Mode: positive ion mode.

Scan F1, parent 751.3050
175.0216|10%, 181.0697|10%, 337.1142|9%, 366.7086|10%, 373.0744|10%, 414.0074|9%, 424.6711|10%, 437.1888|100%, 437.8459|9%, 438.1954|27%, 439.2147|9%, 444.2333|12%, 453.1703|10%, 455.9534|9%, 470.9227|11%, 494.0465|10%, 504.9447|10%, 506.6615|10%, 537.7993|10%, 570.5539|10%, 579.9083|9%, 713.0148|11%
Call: Tentative formulas, best first: C40H51N2O8S2+ (52% of fragment height). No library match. tR 5.0 min.

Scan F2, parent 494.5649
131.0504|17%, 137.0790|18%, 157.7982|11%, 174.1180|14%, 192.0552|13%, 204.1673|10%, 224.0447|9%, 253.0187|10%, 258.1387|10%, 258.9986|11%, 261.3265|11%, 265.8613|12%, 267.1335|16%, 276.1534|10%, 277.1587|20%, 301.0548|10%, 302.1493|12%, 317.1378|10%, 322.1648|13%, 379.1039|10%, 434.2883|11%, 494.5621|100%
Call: Ion formula probably C34H72N+. Some main peaks are unassigned, so the spectrum may be mixed. tR 6.0 min.

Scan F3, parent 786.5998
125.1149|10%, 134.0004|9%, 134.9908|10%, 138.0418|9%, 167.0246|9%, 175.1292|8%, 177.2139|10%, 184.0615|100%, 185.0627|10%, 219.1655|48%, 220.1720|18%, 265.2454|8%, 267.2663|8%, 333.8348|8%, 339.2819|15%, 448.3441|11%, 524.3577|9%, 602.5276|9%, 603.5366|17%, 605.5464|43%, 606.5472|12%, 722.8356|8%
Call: Ion formula probably C44H85NO8P+. Confidence 0.56. tR 6.0 min.
Fragment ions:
  184.0615 = C8H10NO4+
  267.2663 = C18H35O+
  448.3441 = C27H46NO4+
  603.5366 = C39H71O4+
  605.5464 = C39H73O4+

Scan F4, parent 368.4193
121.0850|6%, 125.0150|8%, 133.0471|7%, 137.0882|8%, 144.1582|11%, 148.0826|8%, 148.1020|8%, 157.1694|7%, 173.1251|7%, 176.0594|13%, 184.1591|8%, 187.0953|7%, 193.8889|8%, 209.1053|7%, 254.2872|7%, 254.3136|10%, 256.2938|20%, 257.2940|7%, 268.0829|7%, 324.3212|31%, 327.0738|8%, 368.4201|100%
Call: Fragments with one fitting formula: 157.1694 C9H21N2+, 121.0850 C5H13O3+. No confident formula. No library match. tR 6.4 min.

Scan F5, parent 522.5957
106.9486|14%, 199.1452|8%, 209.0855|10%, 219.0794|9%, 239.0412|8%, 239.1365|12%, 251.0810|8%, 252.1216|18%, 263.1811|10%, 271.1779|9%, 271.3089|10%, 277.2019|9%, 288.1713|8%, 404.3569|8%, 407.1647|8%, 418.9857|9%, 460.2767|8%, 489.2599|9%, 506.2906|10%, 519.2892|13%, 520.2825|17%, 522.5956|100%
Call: Ion formula probably C36H76N+. tR 6.5 min.

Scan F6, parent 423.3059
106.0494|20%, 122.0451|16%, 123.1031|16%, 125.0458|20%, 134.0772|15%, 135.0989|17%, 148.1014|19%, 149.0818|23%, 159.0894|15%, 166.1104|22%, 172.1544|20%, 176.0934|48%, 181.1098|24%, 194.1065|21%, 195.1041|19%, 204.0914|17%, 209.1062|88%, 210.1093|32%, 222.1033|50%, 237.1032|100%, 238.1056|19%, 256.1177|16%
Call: Fragments with one fitting formula: 172.1544 C7H18N5+, 106.0494 C3H8NO3+. No confident formula. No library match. tR 6.9 min.

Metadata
MS platform: maXis
Study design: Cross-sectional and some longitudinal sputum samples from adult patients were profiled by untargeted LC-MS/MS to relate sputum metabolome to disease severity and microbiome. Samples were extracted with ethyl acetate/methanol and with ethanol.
This injection: run type: blank; method: C18 reversed-phase, positive ESI, maXis qTOF
Data set: Cross Sectional CF Sputum Samples
